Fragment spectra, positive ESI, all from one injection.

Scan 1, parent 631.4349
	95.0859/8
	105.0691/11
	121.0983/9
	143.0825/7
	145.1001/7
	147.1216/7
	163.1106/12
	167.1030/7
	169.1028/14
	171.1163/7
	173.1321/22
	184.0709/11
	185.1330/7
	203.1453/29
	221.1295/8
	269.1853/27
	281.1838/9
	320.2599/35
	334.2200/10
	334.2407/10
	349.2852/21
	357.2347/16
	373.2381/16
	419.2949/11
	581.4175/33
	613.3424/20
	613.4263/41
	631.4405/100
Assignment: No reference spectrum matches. Formula: undetermined. Neutral losses: H2O to 613.4263. Small ions: 173.1321 C13H17+, 95.0859 C7H11+. RT 444 s.

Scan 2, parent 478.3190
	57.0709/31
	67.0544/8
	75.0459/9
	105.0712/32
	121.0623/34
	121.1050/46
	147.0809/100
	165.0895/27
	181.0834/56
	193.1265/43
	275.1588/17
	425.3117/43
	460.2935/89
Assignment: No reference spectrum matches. Formula: undetermined. Small ions: 67.0544 C5H7+, 57.0709 C4H9+. RT 438 s.

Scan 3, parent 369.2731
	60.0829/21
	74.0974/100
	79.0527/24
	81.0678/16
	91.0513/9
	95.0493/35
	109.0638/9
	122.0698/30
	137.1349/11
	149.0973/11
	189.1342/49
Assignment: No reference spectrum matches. Formula: undetermined. Small ions: 149.0973 C10H13O+, 74.0974 C4H12N+. RT 433 s.

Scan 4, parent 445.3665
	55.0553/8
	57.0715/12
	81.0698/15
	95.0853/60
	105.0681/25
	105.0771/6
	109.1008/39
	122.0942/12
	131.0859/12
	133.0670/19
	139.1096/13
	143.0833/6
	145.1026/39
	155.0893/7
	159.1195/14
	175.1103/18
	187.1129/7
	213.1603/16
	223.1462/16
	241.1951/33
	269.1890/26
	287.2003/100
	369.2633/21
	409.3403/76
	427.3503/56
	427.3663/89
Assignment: Ion formula probably C29H49O3+. RT 460 s.

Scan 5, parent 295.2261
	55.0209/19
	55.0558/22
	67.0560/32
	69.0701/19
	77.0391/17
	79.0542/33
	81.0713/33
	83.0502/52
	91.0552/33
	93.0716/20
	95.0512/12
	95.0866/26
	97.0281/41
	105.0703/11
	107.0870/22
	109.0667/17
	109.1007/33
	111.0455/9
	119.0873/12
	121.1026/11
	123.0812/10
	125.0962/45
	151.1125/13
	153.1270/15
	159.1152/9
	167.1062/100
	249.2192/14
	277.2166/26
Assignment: Likely formula C18H30O3 ([M+H]+, ion C18H31O3+). Estimated probability 0.93. RT 459 s.
Assigned peaks: m/z 277.2166 C18H29O2+ (loss of H2O) | m/z 167.1062 C10H15O2+ | m/z 153.1270 C10H17O+ | m/z 151.1125 C10H15O+ | m/z 125.0962 C8H13O+ | m/z 123.0812 C8H11O+ | m/z 109.1007 C8H13+ | m/z 105.0703 C8H9+ | m/z 97.0281 C5H5O2+ | m/z 95.0866 C7H11+ | m/z 91.0552 C7H7+ | m/z 83.0502 C5H7O+ | m/z 79.0542 C6H7+ | m/z 77.0391 C6H5+ | m/z 69.0701 C5H9+

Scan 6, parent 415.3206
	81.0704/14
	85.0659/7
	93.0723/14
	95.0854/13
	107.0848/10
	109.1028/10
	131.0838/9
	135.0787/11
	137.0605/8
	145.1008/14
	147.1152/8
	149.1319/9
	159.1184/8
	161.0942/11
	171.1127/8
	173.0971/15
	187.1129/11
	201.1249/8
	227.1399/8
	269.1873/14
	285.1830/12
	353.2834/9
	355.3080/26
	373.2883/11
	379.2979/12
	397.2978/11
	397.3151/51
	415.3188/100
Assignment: Ion formula C27H43O3+; adduct and structure open. RT 441 s.

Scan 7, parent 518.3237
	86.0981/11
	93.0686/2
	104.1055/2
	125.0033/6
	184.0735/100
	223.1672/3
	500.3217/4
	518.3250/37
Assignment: Likely formula C26H48NO7P ([M+H]+, ion C26H49NO7P+). Class: Glycerophospholipids. Estimated probability 0.88. RT 430 s.
Assigned peaks: m/z 518.3250 C26H49NO7P+ (precursor) | m/z 184.0735 C5H15NO4P+

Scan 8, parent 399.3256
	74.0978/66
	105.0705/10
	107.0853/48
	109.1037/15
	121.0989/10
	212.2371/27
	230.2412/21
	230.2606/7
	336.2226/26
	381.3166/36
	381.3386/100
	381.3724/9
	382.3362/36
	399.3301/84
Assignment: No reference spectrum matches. Formula: undetermined. Neutral losses: H2O to 381.3166. Small ions: 107.0853 C8H11+, 105.0705 C8H9+. RT 459 s.

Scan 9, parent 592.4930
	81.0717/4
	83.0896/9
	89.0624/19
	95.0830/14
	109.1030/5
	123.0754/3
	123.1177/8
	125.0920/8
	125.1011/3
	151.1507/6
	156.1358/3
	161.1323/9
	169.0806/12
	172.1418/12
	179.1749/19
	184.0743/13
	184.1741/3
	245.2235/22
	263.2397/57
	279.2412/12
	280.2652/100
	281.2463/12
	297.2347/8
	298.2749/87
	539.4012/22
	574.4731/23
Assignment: Ion formula probably C36H66NO5+. Estimated probability 0.63. RT 459 s.
Assigned peaks: m/z 298.2749 C18H36NO2+ | m/z 281.2463 C18H33O2+ | m/z 280.2652 C18H34NO+ | m/z 184.0743 C9H12O4+• | m/z 161.1323 C12H17+ | m/z 123.1177 C9H15+

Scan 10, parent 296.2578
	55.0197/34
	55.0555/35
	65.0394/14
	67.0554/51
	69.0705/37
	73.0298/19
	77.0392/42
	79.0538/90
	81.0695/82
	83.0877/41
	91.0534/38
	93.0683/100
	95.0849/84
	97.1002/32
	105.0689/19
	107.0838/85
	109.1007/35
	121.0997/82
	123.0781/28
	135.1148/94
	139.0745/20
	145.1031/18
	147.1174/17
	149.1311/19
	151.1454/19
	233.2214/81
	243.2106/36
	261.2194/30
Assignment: Ion formula C18H34NO2+; adduct and structure open. This ion alone may not settle the call. RT 448 s.

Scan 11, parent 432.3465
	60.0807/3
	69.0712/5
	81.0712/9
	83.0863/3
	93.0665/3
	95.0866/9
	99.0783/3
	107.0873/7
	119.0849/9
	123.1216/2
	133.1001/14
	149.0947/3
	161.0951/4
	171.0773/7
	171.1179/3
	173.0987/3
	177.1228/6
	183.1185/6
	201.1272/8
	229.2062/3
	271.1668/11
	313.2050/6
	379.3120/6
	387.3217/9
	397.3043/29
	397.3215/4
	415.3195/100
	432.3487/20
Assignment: Ion formula probably C27H46NO3+. This ion alone may not settle the call. Estimated probability 0.57. RT 441 s.
Assigned peaks: m/z 432.3487 C27H46NO3+ (precursor) | m/z 415.3195 C27H43O3+ (loss of NH3) | m/z 201.1272 C14H17O+ | m/z 119.0849 C9H11+ | m/z 95.0866 C7H11+

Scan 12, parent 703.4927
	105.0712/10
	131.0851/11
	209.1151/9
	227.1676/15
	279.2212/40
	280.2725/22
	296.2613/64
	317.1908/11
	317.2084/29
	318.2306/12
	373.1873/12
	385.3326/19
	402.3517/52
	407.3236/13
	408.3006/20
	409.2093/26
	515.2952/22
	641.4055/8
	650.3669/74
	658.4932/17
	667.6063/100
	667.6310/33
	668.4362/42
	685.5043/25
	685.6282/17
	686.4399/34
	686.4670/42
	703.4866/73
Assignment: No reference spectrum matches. Formula: undetermined. Neutral losses: NH3 to 686.4670. Small ions: 131.0851 C10H11+. RT 431 s.

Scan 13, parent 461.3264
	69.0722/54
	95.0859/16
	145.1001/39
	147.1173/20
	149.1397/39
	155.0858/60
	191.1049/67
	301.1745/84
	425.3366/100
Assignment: Ion formula probably C28H45O5+. RT 444 s.

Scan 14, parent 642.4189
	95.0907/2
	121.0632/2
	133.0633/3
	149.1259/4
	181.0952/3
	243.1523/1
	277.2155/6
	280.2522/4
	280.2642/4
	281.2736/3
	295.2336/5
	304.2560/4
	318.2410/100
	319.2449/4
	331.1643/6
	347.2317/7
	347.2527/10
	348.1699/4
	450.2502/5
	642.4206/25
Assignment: Ion formula probably C32H61NNaO10+. This ion alone may not settle the call. Estimated probability 0.72. RT 431 s.
Assigned peaks: m/z 642.4206 C32H61NNaO10+ (precursor) | m/z 318.2410 C18H33NNaO2+

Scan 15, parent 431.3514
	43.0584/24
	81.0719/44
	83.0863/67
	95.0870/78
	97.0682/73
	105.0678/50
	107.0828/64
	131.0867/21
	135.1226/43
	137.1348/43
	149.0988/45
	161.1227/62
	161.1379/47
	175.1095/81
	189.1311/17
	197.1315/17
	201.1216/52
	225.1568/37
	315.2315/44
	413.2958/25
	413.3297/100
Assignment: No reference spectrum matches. Formula: undetermined. Small ions: 131.0867 C10H11+, 83.0863 C6H11+. RT 448 s.

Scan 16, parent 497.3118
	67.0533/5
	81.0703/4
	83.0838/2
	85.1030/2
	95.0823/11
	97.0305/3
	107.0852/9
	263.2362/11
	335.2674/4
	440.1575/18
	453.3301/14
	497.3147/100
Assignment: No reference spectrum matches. Formula: undetermined. Small ions: 107.0852 C8H11+, 81.0703 C6H9+. RT 450 s.

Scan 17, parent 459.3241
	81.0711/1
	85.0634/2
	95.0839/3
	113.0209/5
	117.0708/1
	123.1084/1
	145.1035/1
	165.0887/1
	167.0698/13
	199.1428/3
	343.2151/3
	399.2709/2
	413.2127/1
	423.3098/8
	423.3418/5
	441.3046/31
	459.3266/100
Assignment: Ion formula probably C30H44NaO2+. This ion alone may not settle the call. RT 454 s.

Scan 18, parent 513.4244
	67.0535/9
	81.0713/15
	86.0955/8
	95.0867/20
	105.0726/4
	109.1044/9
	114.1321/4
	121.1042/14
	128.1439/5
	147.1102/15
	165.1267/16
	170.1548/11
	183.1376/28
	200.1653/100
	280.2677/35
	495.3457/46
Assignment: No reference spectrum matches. Formula: undetermined. Small ions: 170.1548 C10H20NO+, 95.0867 C7H11+, 86.0955 C5H12N+. RT 442 s.

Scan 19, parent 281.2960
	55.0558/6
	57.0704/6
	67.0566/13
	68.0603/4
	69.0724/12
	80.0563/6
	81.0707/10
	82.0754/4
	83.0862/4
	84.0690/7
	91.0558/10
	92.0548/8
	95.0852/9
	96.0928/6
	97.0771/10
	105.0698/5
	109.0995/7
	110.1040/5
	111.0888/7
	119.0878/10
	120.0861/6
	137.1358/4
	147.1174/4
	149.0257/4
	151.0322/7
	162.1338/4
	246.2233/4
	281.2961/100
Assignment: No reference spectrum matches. Formula: undetermined. Small ions: 97.0771 C5H9N2+, 95.0852 C7H11+, 83.0862 C6H11+, 81.0707 C6H9+, 57.0704 C4H9+. RT 432 s.

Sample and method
Source given for the study: unidentified soil organisms
Acquired on: TripleTOF 5600
Method: positive mode, TripleTOF 5600
Material: soil
Title: Nitrogen deposition soil samples
Tags: untargeted soil metabolomics
